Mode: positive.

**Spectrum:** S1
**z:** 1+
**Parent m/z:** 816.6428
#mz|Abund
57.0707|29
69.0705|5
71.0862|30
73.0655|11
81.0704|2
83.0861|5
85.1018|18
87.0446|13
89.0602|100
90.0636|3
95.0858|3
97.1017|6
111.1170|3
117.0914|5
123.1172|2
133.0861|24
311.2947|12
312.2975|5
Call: Low-mass fragments fit 117.0914 C6H13O2+, 97.1017 C7H13+, 89.0602 C4H9O2+, 87.0446 C4H7O2+, 85.1018 C6H13+, 73.0655 C4H9O+, 71.0862 C5H11+. No formula scored well. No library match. RT 527 s.

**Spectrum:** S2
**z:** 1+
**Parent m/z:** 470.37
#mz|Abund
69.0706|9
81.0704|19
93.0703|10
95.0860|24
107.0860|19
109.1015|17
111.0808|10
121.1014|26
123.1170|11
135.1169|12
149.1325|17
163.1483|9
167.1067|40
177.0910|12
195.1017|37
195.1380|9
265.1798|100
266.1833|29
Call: Tentative composition C31H49O3+. The selected precursor is its M+1 isotope peak. (p = 0.84). RT 523 s.

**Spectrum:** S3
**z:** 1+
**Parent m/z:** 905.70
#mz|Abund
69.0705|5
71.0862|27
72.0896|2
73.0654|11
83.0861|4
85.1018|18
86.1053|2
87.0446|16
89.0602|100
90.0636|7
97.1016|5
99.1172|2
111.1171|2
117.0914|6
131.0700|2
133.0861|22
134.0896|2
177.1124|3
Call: Likely formula C46H94O15 ([M+NH4]+, ion C46H98NO15+). The selected precursor is its M+1 isotope peak. (p = 0.82). RT 515 s.

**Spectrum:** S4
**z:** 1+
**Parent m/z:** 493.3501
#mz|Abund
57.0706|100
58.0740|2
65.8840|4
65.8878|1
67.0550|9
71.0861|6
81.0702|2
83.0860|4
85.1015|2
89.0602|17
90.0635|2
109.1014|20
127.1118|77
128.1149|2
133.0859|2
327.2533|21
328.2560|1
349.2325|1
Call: Low-mass fragments fit 127.1118 C8H15O+, 109.1014 C8H13+, 89.0602 C4H9O2+, 71.0861 C5H11+, 67.0550 C5H7+, 57.0706 C4H9+. No formula scored well. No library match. RT 520 s.

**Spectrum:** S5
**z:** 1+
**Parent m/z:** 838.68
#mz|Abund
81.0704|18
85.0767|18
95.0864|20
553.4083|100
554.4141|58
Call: Low-mass fragments fit 85.0767 C4H9N2+, 81.0704 C6H9+. No formula scored well. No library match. RT 527 s.

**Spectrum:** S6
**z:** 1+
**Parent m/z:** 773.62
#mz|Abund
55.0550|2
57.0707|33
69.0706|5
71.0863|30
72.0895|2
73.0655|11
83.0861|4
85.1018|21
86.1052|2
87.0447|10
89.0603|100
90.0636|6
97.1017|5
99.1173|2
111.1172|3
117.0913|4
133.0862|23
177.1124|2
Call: Likely formula C40H82O12 ([M+NH4]+, ion C40H86NO12+). The selected precursor is its M+1 isotope peak. (p = 0.74). RT 517 s.

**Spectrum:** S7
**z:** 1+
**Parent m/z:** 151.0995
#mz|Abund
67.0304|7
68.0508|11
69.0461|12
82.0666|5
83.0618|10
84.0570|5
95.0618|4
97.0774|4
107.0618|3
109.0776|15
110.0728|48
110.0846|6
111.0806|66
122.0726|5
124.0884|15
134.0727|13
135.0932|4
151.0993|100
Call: Low-mass fragments fit 111.0806 C7H11O+. No formula scored well. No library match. RT 525 s.

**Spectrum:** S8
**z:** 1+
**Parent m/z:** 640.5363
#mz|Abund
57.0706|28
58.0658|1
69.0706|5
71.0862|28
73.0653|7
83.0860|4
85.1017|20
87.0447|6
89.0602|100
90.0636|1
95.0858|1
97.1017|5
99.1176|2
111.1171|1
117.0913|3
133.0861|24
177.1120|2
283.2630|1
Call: Low-mass fragments fit 97.1017 C7H13+, 89.0602 C4H9O2+, 87.0447 C4H7O2+, 85.1017 C6H13+, 73.0653 C4H9O+, 71.0862 C5H11+. No formula scored well. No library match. RT 522 s.

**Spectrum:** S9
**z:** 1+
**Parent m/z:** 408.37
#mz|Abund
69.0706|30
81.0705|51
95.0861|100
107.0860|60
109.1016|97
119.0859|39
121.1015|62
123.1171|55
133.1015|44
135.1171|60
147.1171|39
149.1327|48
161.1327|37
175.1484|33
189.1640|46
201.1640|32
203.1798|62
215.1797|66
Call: Tentative composition C30H47+. The selected precursor is its M+1 isotope peak. (p = 0.70). RT 515 s.

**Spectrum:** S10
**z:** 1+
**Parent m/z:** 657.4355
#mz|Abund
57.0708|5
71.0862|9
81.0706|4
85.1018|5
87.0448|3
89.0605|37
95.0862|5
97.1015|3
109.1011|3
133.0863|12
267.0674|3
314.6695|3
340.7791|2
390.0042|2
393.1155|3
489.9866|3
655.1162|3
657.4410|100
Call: Low-mass fragments fit 109.1011 C8H13+, 97.1015 C7H13+, 95.0862 C7H11+, 89.0605 C4H9O2+, 87.0448 C4H7O2+, 85.1018 C6H13+, 81.0706 C6H9+, 71.0862 C5H11+. No formula scored well. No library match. RT 512 s.

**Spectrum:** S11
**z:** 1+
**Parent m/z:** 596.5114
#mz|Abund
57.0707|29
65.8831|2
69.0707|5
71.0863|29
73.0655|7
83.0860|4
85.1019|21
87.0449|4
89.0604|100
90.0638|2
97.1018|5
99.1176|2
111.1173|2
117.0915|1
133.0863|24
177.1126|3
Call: Low-mass fragments fit 89.0604 C4H9O2+, 85.1019 C6H13+, 73.0655 C4H9O+. No formula scored well. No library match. RT 520 s.

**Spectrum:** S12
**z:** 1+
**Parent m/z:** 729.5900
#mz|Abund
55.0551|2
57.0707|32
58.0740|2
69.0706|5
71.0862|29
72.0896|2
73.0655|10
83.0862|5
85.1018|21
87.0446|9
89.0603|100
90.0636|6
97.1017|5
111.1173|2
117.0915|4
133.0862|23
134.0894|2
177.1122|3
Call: Tentatively CCCCCCCCCCCCCCCCCCOCCOCCOCCOCCOCCOCCOCCOCCOCCOCCO or a related isomer (C38H78O11, [M+NH4]+). The selected precursor is its M+1 isotope peak. (p = 0.59). RT 518 s.

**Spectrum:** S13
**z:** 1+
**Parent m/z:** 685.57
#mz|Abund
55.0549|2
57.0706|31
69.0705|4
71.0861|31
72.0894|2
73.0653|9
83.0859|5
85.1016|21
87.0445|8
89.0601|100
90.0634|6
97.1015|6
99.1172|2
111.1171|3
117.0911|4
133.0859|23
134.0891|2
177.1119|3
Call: Low-mass fragments fit 97.1015 C7H13+, 89.0601 C4H9O2+, 87.0445 C4H7O2+, 85.1016 C6H13+, 73.0653 C4H9O+, 71.0861 C5H11+, 57.0706 C4H9+. No formula scored well. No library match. RT 519 s.

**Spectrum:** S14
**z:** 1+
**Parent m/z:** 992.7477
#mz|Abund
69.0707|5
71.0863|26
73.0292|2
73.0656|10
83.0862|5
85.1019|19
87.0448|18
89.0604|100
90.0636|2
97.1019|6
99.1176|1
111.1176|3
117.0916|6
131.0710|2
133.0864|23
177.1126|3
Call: Low-mass fragments fit 117.0916 C6H13O2+, 97.1019 C7H13+, 89.0604 C4H9O2+, 87.0448 C4H7O2+, 85.1019 C6H13+. No formula scored well. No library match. RT 514 s.

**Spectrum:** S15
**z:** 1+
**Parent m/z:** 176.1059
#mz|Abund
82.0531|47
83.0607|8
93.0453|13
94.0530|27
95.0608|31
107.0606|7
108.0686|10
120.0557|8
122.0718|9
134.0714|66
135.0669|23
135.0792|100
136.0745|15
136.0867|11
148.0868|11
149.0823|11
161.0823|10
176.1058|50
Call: Low-mass fragments fit 161.0823 C8H9N4+, 149.0823 C7H9N4+, 148.0868 C8H10N3+, 136.0867 C7H10N3+, 135.0669 C6H7N4+, 134.0714 C7H8N3+, 122.0718 C6H8N3+, 120.0557 C6H6N3+, 107.0606 C6H7N2+. No formula scored well. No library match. RT 527 s.

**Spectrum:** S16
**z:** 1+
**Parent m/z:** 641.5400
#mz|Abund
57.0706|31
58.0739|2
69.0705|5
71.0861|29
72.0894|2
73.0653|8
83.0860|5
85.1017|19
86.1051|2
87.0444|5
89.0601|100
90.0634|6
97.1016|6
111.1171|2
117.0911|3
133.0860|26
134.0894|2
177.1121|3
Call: Tentatively CCCCCCCCCCCCCCCCCCOCCOCCOCCOCCOCCOCCOCCOCCO or a related isomer (C34H70O9, [M+NH4]+). Likely class: Organooxygen compounds. The selected precursor is its M+1 isotope peak. (p = 0.55). RT 520 s.

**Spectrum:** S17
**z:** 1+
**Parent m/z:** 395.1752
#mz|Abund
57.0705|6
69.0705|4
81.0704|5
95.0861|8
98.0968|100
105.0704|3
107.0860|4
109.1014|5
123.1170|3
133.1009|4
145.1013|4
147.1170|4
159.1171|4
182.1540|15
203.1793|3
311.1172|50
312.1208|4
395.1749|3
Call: Low-mass fragments fit 109.1014 C8H13+, 98.0968 C6H12N+, 95.0861 C7H11+, 81.0704 C6H9+, 57.0705 C4H9+. No formula scored well. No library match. RT 529 s.

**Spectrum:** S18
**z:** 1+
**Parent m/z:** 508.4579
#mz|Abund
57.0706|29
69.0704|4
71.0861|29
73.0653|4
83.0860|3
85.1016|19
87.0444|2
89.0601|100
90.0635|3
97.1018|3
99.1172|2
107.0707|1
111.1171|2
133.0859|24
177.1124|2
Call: Low-mass fragments fit 89.0601 C4H9O2+, 85.1016 C6H13+, 71.0861 C5H11+, 57.0706 C4H9+. No formula scored well. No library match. RT 521 s.

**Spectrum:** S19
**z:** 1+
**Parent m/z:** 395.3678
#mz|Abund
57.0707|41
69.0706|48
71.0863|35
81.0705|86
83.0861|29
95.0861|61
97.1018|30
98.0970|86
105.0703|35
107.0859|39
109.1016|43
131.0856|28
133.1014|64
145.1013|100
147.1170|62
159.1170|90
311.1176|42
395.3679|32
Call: Low-mass fragments fit 131.0856 C10H11+, 109.1016 C8H13+, 107.0859 C8H11+, 105.0703 C8H9+, 98.0970 C6H12N+, 97.1018 C7H13+, 95.0861 C7H11+, 83.0861 C6H11+, 81.0705 C6H9+, 71.0863 C5H11+, 69.0706 C5H9+. No formula scored well. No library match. RT 516 s.

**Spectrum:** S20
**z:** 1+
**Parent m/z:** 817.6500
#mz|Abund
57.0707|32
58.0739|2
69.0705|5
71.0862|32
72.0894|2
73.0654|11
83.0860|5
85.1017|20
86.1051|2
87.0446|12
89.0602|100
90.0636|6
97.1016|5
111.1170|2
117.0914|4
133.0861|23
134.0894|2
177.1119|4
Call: Low-mass fragments fit 97.1016 C7H13+, 89.0602 C4H9O2+, 87.0446 C4H7O2+, 85.1017 C6H13+, 83.0860 C6H11+, 73.0654 C4H9O+, 71.0862 C5H11+, 69.0705 C5H9+. No formula scored well. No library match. RT 517 s.

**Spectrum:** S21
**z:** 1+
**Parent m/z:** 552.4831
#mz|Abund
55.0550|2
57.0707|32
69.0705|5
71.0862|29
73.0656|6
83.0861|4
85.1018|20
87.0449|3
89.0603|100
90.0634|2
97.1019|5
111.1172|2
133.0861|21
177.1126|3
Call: Low-mass fragments fit 97.1019 C7H13+, 89.0603 C4H9O2+, 85.1018 C6H13+, 71.0862 C5H11+. No formula scored well. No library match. RT 521 s.

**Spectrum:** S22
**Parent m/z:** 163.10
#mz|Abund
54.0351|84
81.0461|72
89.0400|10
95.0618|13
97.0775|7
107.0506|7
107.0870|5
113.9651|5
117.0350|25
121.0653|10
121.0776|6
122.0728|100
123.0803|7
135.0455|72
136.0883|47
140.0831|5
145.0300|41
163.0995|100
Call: Low-mass fragments fit 123.0803 C8H11O+, 121.0653 C8H9O+. No formula scored well. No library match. RT 525 s.

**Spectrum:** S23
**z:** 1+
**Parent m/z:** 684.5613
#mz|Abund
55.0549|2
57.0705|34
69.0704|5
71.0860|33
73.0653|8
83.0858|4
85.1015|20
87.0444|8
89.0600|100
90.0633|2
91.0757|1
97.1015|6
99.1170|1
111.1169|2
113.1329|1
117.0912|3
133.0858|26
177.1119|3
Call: Low-mass fragments fit 97.1015 C7H13+, 89.0600 C4H9O2+, 87.0444 C4H7O2+, 85.1015 C6H13+, 73.0653 C4H9O+, 71.0860 C5H11+, 57.0705 C4H9+. No formula scored well. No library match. RT 518 s.

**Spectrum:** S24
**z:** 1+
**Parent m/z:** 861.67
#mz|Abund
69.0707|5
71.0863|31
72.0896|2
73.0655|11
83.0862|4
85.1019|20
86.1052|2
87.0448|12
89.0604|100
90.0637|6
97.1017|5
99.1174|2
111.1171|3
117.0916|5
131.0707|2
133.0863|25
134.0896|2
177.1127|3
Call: Likely formula C44H90O14 ([M+NH4]+, ion C44H94NO14+). The selected precursor is its M+1 isotope peak. (p = 0.81). RT 516 s.

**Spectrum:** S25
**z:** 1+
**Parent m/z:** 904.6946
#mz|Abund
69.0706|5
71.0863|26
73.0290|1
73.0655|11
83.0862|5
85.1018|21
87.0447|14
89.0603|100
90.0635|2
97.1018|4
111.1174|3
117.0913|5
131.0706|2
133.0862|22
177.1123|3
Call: Low-mass fragments fit 117.0913 C6H13O2+, 89.0603 C4H9O2+, 87.0447 C4H7O2+, 85.1018 C6H13+, 73.0655 C4H9O+, 71.0863 C5H11+. No formula scored well. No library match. RT 515 s.

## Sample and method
Organism: Euphorbiaceae
Instrument: Q-Exactive Plus
Preparation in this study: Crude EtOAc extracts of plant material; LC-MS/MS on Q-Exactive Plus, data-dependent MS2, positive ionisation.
Run details: setting: New Caledonia; material: plant crude extract; extract: ethyl acetate; method: Q-Exactive Plus, ddMS2, positive mode
Project: New Caledonian Euphorbiaceae part2
